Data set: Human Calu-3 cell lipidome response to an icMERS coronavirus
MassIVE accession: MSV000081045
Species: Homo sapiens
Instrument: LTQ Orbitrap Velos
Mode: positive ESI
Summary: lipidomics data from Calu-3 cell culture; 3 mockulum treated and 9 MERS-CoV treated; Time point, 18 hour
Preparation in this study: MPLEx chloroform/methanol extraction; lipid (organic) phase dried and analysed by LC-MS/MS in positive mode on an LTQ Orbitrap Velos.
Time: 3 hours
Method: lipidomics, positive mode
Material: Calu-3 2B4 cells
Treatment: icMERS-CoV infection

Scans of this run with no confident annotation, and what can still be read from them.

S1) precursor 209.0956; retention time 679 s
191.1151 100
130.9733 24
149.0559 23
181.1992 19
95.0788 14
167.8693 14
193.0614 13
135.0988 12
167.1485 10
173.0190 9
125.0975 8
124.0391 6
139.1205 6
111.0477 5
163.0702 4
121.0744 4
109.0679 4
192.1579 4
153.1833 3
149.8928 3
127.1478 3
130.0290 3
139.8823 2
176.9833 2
Composition C15H13O+; not identified further. This scan alone may not settle the call. Some main peaks are unassigned, so the spectrum may be mixed.

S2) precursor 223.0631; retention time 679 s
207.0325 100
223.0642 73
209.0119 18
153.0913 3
Likely siloxane background ion. (p = 0.95)

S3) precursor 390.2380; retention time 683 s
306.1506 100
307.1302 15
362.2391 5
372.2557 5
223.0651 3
Ion formula probably C21H32N3O4+. This scan alone may not settle the call. Some main peaks are unassigned, so the spectrum may be mixed.

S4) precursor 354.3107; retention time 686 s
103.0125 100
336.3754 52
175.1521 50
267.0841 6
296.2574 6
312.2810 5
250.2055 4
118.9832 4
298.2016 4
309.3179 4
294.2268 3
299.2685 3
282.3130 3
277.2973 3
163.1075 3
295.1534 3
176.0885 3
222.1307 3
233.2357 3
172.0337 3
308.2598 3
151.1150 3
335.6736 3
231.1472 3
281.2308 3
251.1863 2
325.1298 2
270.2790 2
Likely siloxane background ion. This scan alone may not settle the call. (p = 0.93)

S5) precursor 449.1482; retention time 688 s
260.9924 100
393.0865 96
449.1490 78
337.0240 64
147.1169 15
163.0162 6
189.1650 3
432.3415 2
Losses from the precursor: C4H8 to 393.0865. Low-mass fragments fit 147.1169 C11H15+.

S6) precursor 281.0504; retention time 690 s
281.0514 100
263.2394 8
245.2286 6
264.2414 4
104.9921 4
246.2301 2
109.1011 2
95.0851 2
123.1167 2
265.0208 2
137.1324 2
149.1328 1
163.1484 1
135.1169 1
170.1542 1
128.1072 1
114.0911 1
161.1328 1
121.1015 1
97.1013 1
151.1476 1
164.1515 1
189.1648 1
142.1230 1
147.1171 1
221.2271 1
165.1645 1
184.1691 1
Not annotated.

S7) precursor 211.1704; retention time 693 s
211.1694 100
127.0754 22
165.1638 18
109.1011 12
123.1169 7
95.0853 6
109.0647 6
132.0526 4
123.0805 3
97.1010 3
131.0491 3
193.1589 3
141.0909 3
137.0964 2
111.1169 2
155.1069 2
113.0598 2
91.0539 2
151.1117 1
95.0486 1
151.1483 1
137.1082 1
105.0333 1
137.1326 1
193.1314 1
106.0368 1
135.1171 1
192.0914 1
Low-mass fragments fit 165.1638 C12H21+, 127.0754 C7H11O2+, 123.1169 C9H15+, 109.1011 C8H13+, 95.0853 C7H11+.

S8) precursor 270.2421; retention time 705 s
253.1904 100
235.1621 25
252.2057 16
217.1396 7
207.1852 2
Composition C16H32NO2+; not identified further. This scan alone may not settle the call. Some main peaks are unassigned, so the spectrum may be mixed.

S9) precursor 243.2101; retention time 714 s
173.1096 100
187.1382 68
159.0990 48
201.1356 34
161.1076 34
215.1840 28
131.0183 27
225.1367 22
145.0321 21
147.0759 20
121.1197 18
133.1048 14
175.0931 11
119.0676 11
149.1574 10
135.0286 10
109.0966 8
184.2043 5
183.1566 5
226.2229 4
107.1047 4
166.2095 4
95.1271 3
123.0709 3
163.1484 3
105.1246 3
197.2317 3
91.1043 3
Composition C18H27+; not identified further. This scan alone may not settle the call. Some main peaks are unassigned, so the spectrum may be mixed.

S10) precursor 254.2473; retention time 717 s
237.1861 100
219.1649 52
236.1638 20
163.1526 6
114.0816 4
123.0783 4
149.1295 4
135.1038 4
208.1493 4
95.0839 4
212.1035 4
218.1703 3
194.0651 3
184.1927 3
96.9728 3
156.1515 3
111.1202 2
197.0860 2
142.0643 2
Composition C16H32NO+; not identified further. This scan alone may not settle the call. Some main peaks are unassigned, so the spectrum may be mixed.

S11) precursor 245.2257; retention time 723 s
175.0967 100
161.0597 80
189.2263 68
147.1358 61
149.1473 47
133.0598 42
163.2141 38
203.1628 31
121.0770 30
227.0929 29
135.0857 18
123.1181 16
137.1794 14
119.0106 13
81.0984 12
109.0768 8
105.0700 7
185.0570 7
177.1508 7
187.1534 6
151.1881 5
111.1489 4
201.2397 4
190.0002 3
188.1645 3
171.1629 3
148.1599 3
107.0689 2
Composition C18H29+; not identified further. This scan alone may not settle the call. Some main peaks are unassigned, so the spectrum may be mixed.

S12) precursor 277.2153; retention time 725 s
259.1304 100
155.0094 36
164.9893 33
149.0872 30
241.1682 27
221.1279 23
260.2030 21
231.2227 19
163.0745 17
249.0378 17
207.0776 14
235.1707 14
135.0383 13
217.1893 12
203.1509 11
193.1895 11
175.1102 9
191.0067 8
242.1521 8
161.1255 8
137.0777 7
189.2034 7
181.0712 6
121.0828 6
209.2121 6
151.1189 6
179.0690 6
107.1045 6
Composition C18H29O2+; not identified further. This scan alone may not settle the call. Some main peaks are unassigned, so the spectrum may be mixed.

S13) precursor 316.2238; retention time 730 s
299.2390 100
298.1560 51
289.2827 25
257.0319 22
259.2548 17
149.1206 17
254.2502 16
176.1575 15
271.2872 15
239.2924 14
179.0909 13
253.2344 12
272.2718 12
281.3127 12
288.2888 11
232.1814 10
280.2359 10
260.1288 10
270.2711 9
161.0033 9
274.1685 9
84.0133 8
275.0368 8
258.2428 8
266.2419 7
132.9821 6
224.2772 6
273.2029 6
Composition C18H31NNaO2+; not identified further. Another ion of the same compound would help confirm this.

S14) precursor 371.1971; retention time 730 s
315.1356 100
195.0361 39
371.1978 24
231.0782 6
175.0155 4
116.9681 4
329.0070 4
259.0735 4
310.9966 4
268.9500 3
Tentative formulas, best first: C19H32O5P+ 0.25. Losses from the precursor: C4H8 to 315.1356.

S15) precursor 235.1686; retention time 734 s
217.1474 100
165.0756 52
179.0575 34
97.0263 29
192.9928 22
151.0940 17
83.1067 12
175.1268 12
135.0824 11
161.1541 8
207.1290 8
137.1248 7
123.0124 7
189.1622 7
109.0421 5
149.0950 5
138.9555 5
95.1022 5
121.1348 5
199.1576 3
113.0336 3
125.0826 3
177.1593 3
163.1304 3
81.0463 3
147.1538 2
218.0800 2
Composition C15H23O2+; not identified further. This scan alone may not settle the call. Some main peaks are unassigned, so the spectrum may be mixed.

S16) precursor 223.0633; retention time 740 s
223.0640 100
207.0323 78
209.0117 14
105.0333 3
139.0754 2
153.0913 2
Likely siloxane background ion. (p = 0.95)

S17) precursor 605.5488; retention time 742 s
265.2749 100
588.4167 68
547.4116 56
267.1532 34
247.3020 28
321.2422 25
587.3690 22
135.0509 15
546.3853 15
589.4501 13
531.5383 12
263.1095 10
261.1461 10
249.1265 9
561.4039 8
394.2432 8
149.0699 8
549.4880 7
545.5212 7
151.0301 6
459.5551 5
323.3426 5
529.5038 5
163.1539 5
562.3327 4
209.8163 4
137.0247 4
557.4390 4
Composition C39H73O4+; not identified further. This scan alone may not settle the call.

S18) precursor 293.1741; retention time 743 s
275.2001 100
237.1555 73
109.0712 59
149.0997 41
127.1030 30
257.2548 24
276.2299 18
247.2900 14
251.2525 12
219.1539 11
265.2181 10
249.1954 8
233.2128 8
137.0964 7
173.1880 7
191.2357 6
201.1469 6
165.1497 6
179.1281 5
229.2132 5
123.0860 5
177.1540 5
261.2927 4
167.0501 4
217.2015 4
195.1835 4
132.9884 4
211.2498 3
Composition C17H25O4+; not identified further. This scan alone may not settle the call. Some main peaks are unassigned, so the spectrum may be mixed.

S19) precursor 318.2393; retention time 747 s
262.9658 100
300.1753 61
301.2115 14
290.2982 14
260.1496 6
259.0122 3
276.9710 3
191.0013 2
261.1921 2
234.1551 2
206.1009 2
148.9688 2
Composition C18H33NNaO2+; not identified further. Another ion of the same compound would help confirm this.
